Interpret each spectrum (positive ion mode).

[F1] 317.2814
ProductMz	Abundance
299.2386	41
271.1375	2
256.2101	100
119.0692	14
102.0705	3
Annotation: The ion is C17H37N2O3+. A better scan would help confirm this. Much of the strong signal is not assigned to this ion. Observed at 3.3 min.

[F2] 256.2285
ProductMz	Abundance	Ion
256.2290	100	precursor
252.8536	1
238.2181	15	C15H28NO+ (loss of H2O)
225.0412	1
204.8086	1
201.9185	1
194.0105	11
188.7702	1
156.1391	2	C9H18NO+
117.0745	1
Annotation: The ion is C15H30NO2+. A better scan would help confirm this. Observed at 3.3 min.

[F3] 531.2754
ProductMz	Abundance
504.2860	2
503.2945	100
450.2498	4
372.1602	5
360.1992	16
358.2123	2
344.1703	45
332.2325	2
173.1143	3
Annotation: The ion is C30H31N10+. A better scan would help confirm this. Much of the strong signal is not assigned to this ion. Observed at 3.3 min.

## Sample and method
Sample origin: Homo sapiens
MS platform: LTQ Orbitrap Velos
Study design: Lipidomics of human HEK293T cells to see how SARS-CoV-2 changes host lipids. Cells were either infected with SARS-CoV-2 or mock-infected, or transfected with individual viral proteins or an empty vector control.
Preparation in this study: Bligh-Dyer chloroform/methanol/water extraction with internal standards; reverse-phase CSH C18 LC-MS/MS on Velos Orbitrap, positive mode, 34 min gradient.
Material: cells
Time: 48 h
Strain: HEK293T
Treatment: viral protein NSP7 plasmid
Project: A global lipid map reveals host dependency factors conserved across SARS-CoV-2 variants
